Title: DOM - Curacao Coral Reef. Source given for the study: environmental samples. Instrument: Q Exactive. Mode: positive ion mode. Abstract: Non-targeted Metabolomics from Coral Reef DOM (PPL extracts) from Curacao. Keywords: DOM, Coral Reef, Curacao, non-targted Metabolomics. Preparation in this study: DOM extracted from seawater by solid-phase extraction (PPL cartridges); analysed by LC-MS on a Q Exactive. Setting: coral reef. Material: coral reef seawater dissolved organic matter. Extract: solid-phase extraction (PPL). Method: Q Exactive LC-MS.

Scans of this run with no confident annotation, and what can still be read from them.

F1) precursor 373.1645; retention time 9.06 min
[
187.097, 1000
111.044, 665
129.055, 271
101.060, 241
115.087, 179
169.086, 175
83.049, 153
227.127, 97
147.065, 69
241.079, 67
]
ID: Best ion formula, uncertain: C21H25O6+.
Assigned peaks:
- 83.049 = C5H7O+
- 101.060 = C5H9O2+
- 111.044 = C6H7O2+
- 129.055 = C6H9O3+
- 147.065 = C6H11O4+
- 169.086 = C9H13O3+
- 187.097 = C9H15O4+
- 227.127 = C12H19O4+

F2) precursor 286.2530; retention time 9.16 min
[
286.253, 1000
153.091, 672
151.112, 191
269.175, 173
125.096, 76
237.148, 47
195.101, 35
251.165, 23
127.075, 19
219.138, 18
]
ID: Not annotated.

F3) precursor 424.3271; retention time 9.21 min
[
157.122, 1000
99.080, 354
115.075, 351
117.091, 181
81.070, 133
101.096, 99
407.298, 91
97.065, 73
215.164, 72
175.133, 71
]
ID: [M+NH4]+ of C21H42O7; a weak lead is C=CCOCC(C)OCC(C)OCC(C)OCC(C)OCC(C)OCC(C)O or something close to it. Likely class: Organooxygen compounds.
Assigned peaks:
- 81.070 = C6H9+
- 97.065 = C6H9O+
- 99.080 = C6H11O+
- 101.096 = C6H13O+
- 115.075 = C6H11O2+
- 117.091 = C6H13O2+
- 157.122 = C9H17O2+
- 175.133 = C9H19O3+
- 215.164 = C12H23O3+
Candidates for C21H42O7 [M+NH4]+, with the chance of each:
- C=CCOCC(C)OCC(C)OCC(C)OCC(C)OCC(C)OCC(C)O (0.41)
- not listed (0.59)

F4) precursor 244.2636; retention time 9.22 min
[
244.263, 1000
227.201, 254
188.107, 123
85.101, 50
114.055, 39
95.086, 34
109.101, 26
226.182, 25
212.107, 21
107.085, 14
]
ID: Best ion formula, uncertain: C15H34NO+. The call may need more than this one scan.

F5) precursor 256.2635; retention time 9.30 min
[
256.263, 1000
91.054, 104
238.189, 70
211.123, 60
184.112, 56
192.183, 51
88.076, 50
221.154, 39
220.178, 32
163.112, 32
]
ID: Best ion formula, uncertain: C16H34NO+.

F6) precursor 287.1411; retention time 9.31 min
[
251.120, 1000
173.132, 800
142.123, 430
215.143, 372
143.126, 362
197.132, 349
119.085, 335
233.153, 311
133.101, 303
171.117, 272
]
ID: Neutral losses: 2 H2O to 251.120. Low-mass fragments fit 173.132 C13H17+, 171.117 C13H15+, 142.123 C8H16NO+, 133.101 C10H13+, 119.085 C9H11+.

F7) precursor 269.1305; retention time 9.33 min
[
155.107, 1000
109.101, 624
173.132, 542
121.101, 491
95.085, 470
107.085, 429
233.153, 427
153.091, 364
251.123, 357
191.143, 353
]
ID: Best ion formula, uncertain: C15H22ClO2+.
Assigned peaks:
- 95.085 = C7H11+
- 107.085 = C8H11+
- 109.101 = C8H13+
- 121.101 = C9H13+
- 153.091 = C9H13O2+
- 155.107 = C9H15O2+
- 173.132 = C13H17+ (C2H5ClO2 lost)
- 191.143 = C13H19O+ (C2H3ClO lost)
- 233.153 = C15H21O2+ (HCl lost)

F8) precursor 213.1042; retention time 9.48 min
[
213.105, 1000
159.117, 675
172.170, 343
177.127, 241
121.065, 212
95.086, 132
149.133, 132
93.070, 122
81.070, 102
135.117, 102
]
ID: Best ion formula, uncertain: C12H18ClO+.
Assigned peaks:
- 81.070 = C6H9+
- 93.070 = C7H9+
- 95.086 = C7H11+
- 121.065 = C8H9O+ (C4H9Cl lost)
- 135.117 = C10H15+ (C2H3ClO lost)
- 149.133 = C11H17+ (CHClO lost)
- 159.117 = C12H15+ (H3ClO lost)
- 177.127 = C12H17O+ (HCl lost)
- 213.105 = C12H18ClO+ (precursor)
Candidates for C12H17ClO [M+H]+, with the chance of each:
- CC1(Cl)C(=O)CC2CCC=CCCC21 (0.13)
- 2-methylundeca-5,7,9-trienoyl chloride, CC=CC=CC=CCCC(C)C(=O)Cl (0.03)
- 3-chloro-6-ethyl-6-methyl-2-prop-2-enylcyclohex-2-en-1-one, C=CCC1=C(Cl)CCC(C)(CC)C1=O (0.03)
- not listed (0.81)

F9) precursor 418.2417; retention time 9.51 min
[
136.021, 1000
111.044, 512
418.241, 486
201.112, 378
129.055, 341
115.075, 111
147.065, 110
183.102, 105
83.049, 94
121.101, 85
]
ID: Likely formula C20H32O8 ([M+NH4]+, ion C20H36NO8+).
Assigned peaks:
- 83.049 = C5H7O+
- 111.044 = C6H7O2+
- 115.075 = C6H11O2+
- 121.101 = C9H13+
- 129.055 = C6H9O3+
- 147.065 = C6H11O4+
- 183.102 = C10H15O3+
- 201.112 = C10H17O4+
- 418.241 = C20H36NO8+ (precursor)
Candidates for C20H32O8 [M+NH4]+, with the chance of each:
- (AA-BD)2 cylic, O=C1CCCCC(=O)OCCCCOC(=O)CCCCC(=O)OCCCCO1 (0.30)
- not listed (0.70)

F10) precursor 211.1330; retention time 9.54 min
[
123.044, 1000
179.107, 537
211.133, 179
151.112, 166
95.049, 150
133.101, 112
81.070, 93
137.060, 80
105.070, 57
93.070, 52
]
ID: Likely formula C12H18O3 ([M+H]+, ion C12H19O3+).
Assigned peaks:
- 81.070 = C6H9+
- 93.070 = C7H9+
- 95.049 = C6H7O+
- 105.070 = C8H9+
- 123.044 = C7H7O2+ (C5H12O lost)
- 133.101 = C10H13+ (C2H6O3 lost)
- 137.060 = C8H9O2+ (C4H10O lost)
- 151.112 = C10H15O+ (C2H4O2 lost)
- 179.107 = C11H15O2+ (CH4O lost)
- 211.133 = C12H19O3+ (precursor)

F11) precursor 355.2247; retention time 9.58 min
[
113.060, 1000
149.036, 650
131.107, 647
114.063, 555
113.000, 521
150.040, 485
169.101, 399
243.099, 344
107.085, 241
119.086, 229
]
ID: Best ion formula, uncertain: C21H32NaO3+.
Assigned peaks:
- 107.085 = C8H11+
- 113.060 = C6H9O2+
- 119.086 = C9H11+
- 131.107 = C7H15O2+
- 169.101 = C13H13+
- 243.099 = C13H16NaO3+
Candidates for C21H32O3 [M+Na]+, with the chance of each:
- oxymetholone, CC12CC(=CO)C(=O)CC1CCC1C2CCC2(C)C1CCC2(C)O (0.24)
- Alfaxalone, CC(=O)C1CCC2C3CCC4CC(O)CCC4(C)C3C(=O)CC12C (0.06)
- 17alpha-hydroxypregnenolone, CC(=O)C1(O)CCC2C3CC=C4CC(O)CCC4(C)C3CCC21C (0.04)
- not listed (0.66)

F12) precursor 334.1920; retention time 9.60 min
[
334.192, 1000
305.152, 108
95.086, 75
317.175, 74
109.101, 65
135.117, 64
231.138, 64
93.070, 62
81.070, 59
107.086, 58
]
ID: Low-mass fragments fit 135.117 C10H15+, 109.101 C8H13+, 107.086 C8H11+, 95.086 C7H11+, 93.070 C7H9+, 81.070 C6H9+.

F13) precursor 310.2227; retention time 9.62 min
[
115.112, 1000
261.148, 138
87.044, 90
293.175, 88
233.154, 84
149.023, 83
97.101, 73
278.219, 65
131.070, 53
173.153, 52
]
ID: Best ion formula, uncertain: C14H32NO6+.
Assigned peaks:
- 87.044 = C4H7O2+
- 97.101 = C7H13+
- 115.112 = C7H15O+
- 131.070 = C6H11O3+
- 173.153 = C10H21O2+

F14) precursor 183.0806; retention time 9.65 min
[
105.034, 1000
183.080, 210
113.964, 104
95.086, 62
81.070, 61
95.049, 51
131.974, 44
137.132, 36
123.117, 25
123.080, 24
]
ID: [M+H]+ of C13H10O, probably Benzophenone, O=C(c1ccccc1)c1ccccc1. Likely class: Benzene and substituted derivatives.
Assigned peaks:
- 95.049 = C6H7O+ (C7H4 lost)
- 105.034 = C7H5O+ benzoyl
- 183.080 = C13H11O+ (precursor)
Candidates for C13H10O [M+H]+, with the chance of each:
- Benzophenone, O=C(c1ccccc1)c1ccccc1 (0.73)
- C=C1C=CC=C1C(=O)c1ccccc1 (in silico) (0.04)
- not listed (0.23)

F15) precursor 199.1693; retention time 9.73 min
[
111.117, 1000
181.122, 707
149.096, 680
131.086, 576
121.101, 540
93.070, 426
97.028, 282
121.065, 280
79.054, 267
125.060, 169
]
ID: Likely formula C12H22O2 ([M+H]+, ion C12H23O2+).

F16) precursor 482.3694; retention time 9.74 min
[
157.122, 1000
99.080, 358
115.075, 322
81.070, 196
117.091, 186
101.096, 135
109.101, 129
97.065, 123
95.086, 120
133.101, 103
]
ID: Likely formula C24H48O8 ([M+NH4]+, ion C24H52NO8+).
Assigned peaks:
- 81.070 = C6H9+
- 95.086 = C7H11+
- 97.065 = C6H9O+
- 99.080 = C6H11O+
- 101.096 = C6H13O+
- 109.101 = C8H13+
- 115.075 = C6H11O2+
- 117.091 = C6H13O2+
- 133.101 = C10H13+
- 157.122 = C9H17O2+

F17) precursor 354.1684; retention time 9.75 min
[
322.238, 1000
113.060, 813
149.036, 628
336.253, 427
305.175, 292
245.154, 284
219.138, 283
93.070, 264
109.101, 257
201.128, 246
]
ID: Low-mass fragments fit 113.060 C6H9O2+, 109.101 C8H13+, 93.070 C7H9+.

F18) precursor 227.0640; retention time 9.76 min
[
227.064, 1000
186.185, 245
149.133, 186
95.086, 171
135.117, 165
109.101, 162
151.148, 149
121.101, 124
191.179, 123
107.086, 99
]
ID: No annotation.

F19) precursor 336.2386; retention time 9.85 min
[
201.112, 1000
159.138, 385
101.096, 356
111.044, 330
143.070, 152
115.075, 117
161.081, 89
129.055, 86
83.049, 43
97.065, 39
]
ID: Best ion formula, uncertain: C16H34NO6+. The call may need more than this one scan.
Assigned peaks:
- 83.049 = C5H7O+
- 101.096 = C6H13O+
- 111.044 = C6H7O2+
- 115.075 = C6H11O2+
- 129.055 = C6H9O3+
- 143.070 = C7H11O3+
- 159.138 = C9H19O2+
- 161.081 = C7H13O4+

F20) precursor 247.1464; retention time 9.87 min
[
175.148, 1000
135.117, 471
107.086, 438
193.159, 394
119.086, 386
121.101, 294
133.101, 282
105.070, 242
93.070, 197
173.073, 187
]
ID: Best ion formula, uncertain: C13H24ClO2+.
Assigned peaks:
- 93.070 = C7H9+
- 105.070 = C8H9+
- 107.086 = C8H11+
- 119.086 = C9H11+
- 121.101 = C9H13+
- 133.101 = C10H13+
- 135.117 = C10H15+
- 173.073 = C9H14ClO+ (C4H10O lost)
- 175.148 = C13H19+ (H5ClO2 lost)
- 193.159 = C13H21O+ (H3ClO lost)
Candidates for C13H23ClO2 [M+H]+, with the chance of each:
- CC1CC(O)C2(Cl)CC(O)CCC2(C)C1C (0.13)
- CC1CC(Cl)C2(O)CC(O)CCC2(C)C1C (0.08)
- not listed (0.79)

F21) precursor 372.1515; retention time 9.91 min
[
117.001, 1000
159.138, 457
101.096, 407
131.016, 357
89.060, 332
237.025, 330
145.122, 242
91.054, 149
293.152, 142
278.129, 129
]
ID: Low-mass fragments fit 159.138 C9H19O2+, 145.122 C8H17O2+, 101.096 C6H13O+, 91.054 C7H7+, 89.060 C4H9O2+. Possible markers: 89.060 (polyethylene glycol unit).

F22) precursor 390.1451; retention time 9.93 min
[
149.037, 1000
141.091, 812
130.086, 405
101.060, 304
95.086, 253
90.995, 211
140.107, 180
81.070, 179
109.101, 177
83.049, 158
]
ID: Low-mass fragments fit 141.091 C8H13O2+, 140.107 C8H14NO+, 130.086 C6H12NO2+, 109.101 C8H13+, 101.060 C5H9O2+, 95.086 C7H11+, 83.049 C5H7O+, 81.070 C6H9+.

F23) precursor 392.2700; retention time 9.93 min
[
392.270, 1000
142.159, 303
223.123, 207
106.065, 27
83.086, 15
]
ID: Likely formula C25H33N3O ([M+H]+, ion C25H34N3O+).
Assigned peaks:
- 83.086 = C6H11+
- 106.065 = C7H8N+
- 142.159 = C9H20N+
- 223.123 = C15H15N2+
- 392.270 = C25H34N3O+ (precursor)

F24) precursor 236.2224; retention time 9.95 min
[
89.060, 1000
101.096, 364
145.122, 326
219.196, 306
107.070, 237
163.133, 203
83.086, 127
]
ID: [M+NH4]+ of C12H26O3, probably 1-[2-(2-butoxyethoxy)ethoxy]butane, CCCCOCCOCCOCCCC.
Assigned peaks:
- 83.086 = C6H11+
- 101.096 = C6H13O+ (*CCOCCCC)
- 107.070 = C4H11O3+
- 163.133 = C8H19O3+ (*OCCOCCOCCCC)
- 219.196 = C12H27O3+ (NH3 lost)
Candidates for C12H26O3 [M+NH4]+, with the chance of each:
- 1-[2-(2-butoxyethoxy)ethoxy]butane, CCCCOCCOCCOCCCC (0.80)
- not listed (0.20)

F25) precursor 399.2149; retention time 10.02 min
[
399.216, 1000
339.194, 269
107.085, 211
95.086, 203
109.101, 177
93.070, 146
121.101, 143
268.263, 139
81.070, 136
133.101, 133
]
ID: Likely formula C22H32O5 ([M+Na]+, ion C22H32NaO5+).
Assigned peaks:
- 81.070 = C6H9+
- 93.070 = C7H9+
- 95.086 = C7H11+
- 107.085 = C8H11+
- 109.101 = C8H13+
- 121.101 = C9H13+
- 133.101 = C10H13+
- 399.216 = C22H32NaO5+ (precursor)

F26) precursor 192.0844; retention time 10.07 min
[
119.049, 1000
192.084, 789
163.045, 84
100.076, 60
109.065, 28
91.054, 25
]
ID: Best ion formula, uncertain: C11H14NS+. The call may need more than this one scan.

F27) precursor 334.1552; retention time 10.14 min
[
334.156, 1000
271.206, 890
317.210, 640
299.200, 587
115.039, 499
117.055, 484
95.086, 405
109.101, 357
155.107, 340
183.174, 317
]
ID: Low-mass fragments fit 155.107 C9H15O2+, 117.055 C5H9O3+, 115.039 C5H7O3+, 109.101 C8H13+, 95.086 C7H11+.

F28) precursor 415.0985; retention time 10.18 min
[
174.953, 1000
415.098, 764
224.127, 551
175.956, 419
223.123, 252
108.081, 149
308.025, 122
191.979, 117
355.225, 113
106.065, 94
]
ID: Low-mass fragments fit 108.081 C7H10N+, 106.065 C7H8N+.

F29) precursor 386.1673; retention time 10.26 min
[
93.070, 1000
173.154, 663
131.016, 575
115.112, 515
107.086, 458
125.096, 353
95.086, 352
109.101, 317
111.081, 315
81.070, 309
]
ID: Low-mass fragments fit 173.154 C10H21O2+, 125.096 C8H13O+, 115.112 C7H15O+, 111.081 C7H11O+, 109.101 C8H13+, 107.086 C8H11+, 95.086 C7H11+, 93.070 C7H9+, 81.070 C6H9+.

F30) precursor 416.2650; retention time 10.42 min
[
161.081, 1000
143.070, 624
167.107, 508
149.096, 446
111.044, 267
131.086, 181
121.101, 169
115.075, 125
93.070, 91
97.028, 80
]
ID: Tentative formulas, best first: C21H38NO7+ (score 0.85, explains 100%). If right, neutral C21H34O7, [M+NH4]+. Assuming C21H38NO7+: main product ions: 167.107 C10H15O2+, 161.081 C7H13O4+, 149.096 C10H13O+, 143.070 C7H11O3+, 131.086 C10H11+, 121.101 C9H13+, 115.075 C6H11O2+, 111.044 C6H7O2+, 97.028 C5H5O2+, 93.070 C7H9+.

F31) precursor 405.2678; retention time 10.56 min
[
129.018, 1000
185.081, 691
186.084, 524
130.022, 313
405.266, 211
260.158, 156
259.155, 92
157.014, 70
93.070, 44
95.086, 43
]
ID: Likely formula C20H34O7 ([M+NH4]+, ion C20H38NO7+). The selected precursor is its M+1 isotope peak.

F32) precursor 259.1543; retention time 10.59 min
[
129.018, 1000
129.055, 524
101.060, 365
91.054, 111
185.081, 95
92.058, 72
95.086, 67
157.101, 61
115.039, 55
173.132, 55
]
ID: Best ion formula, uncertain: C13H23O5+.
Assigned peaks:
- 91.054 = C7H7+
- 95.086 = C7H11+
- 101.060 = C5H9O2+
- 115.039 = C5H7O3+
- 129.018 = C5H5O4+
- 129.055 = C6H9O3+
- 157.101 = C12H13+
- 185.081 = C9H13O4+ (C4H10O lost)

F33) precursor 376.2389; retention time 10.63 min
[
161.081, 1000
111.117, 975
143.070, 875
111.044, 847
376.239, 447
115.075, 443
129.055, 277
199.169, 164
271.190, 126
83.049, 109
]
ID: Low-mass fragments fit 161.081 C7H13O4+, 143.070 C7H11O3+, 129.055 C6H9O3+, 115.075 C6H11O2+, 111.117 C8H15+, 111.044 C6H7O2+, 83.049 C5H7O+.

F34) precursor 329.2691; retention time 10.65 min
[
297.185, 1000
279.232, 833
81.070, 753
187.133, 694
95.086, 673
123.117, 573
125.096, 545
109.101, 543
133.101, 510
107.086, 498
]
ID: Best ion formula, uncertain: C19H37O4+.
Assigned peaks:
- 81.070 = C6H9+
- 95.086 = C7H11+
- 107.086 = C8H11+
- 109.101 = C8H13+
- 123.117 = C9H15+
- 125.096 = C8H13O+
- 133.101 = C10H13+
- 187.133 = C10H19O3+
- 279.232 = C18H31O2+ (CH6O2 lost)
